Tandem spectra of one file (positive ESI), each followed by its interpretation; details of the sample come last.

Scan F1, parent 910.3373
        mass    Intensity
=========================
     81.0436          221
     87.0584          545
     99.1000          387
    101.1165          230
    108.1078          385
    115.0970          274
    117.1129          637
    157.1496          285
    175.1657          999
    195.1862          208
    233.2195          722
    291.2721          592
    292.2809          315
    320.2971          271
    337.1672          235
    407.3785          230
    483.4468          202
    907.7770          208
Small ions: 117.1129 C4H13N4+, 115.0970 C4H11N4+. Retention time: 9.6 min.

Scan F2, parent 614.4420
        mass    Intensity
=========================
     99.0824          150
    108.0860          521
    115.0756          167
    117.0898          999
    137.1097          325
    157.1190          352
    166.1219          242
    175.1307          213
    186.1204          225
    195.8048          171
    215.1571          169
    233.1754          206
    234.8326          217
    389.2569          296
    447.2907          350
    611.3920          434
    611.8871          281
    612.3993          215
Small ions: 115.0756 C6H11O2+. Retention time: 9.5 min.

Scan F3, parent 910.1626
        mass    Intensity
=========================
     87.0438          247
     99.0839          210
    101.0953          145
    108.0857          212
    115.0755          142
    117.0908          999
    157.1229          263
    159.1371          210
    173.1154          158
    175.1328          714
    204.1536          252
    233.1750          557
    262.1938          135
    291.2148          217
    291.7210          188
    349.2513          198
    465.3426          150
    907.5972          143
Small ions: 117.0908 C6H13O2+, 115.0755 C6H11O2+, 87.0438 C4H7O2+. Retention time: 9.6 min.

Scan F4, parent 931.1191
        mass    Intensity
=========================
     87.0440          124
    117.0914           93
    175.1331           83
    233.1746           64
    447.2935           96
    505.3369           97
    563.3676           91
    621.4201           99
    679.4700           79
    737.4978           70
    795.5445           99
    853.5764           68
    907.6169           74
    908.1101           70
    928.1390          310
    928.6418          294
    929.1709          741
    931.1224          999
Small ions: 117.0914 C6H13O2+, 87.0440 C4H7O2+. Retention time: 9.6 min.

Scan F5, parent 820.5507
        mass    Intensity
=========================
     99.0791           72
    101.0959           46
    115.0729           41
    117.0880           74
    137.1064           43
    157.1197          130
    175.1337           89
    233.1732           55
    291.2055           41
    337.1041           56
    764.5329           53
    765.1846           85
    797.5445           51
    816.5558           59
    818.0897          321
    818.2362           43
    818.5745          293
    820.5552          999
Small ions: 137.1064 C8H13N2+, 101.0959 C6H13O+. Retention time: 9.6 min.

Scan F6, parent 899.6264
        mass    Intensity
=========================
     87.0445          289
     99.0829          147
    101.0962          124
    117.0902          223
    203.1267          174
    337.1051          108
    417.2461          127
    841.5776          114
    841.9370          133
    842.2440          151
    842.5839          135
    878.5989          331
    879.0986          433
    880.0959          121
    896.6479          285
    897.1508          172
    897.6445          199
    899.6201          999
Small ions: 101.0962 C6H13O+, 87.0445 C4H7O2+. Retention time: 9.5 min.

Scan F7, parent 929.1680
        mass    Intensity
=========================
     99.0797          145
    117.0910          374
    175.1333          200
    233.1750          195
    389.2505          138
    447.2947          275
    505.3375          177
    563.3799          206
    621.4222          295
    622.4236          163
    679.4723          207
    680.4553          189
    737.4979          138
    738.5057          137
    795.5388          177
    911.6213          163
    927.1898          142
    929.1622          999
Small ions: 117.0910 C6H13O2+. Retention time: 9.5 min.

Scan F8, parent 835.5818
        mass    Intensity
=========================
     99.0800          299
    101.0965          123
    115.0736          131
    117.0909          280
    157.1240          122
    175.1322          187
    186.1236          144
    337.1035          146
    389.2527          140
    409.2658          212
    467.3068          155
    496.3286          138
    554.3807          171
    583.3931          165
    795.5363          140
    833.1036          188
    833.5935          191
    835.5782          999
Small ions: 117.0909 C6H13O2+, 101.0965 C6H13O+. Retention time: 9.6 min.

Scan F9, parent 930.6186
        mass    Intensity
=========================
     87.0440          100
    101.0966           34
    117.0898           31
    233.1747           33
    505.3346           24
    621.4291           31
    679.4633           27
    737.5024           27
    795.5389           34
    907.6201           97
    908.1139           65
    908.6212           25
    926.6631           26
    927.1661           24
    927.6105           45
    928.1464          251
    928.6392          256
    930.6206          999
Small ions: 101.0966 C6H13O+, 87.0440 C4H7O2+. Retention time: 9.7 min.

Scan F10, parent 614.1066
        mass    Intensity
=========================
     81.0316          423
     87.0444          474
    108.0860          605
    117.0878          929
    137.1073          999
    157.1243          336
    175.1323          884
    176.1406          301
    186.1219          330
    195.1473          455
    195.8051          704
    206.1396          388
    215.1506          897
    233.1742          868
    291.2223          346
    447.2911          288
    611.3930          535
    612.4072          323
Small ions: 137.1073 C8H13N2+, 87.0444 C4H7O2+. Retention time: 9.6 min.

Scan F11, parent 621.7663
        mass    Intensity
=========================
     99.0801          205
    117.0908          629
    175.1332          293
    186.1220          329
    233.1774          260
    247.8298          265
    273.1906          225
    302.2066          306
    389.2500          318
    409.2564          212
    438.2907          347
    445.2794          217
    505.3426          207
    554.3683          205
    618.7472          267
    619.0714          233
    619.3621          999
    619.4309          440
Small ions: 117.0908 C6H13O2+, 99.0801 C6H11O+. Retention time: 9.5 min.

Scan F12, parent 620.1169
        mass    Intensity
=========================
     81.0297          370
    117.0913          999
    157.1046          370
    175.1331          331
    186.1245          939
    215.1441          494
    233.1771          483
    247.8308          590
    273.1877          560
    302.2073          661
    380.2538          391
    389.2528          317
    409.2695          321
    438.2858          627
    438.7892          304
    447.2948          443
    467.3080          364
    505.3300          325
Small ions: 117.0913 C6H13O2+. Retention time: 9.6 min.

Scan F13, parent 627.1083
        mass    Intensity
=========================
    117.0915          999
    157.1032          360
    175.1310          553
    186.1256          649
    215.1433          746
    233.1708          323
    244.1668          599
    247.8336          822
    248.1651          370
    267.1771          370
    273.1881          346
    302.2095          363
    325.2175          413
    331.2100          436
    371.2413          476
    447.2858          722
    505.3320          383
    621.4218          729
Small ions: 117.0915 C6H13O2+. Retention time: 9.5 min.

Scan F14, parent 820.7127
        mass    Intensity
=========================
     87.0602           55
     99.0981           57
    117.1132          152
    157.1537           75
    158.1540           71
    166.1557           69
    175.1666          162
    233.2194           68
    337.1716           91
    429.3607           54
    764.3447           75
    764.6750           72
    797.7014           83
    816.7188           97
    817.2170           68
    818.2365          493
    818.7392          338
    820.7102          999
Small ions: 158.1540 C9H20NO+, 117.1132 C4H13N4+. Retention time: 9.6 min.

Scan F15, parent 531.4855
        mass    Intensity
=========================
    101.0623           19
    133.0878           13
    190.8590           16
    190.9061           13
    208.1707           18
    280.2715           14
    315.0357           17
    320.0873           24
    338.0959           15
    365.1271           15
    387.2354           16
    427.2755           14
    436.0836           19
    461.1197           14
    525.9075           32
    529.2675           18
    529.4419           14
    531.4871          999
Ion formula probably C32H64N2NaO2+. This ion alone may not settle the call. Retention time: 9.7 min.

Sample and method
Sample origin: Homo sapiens
Mass spectrometer: maXis
Run details: material: feces
Dataset: Danone fermentation study
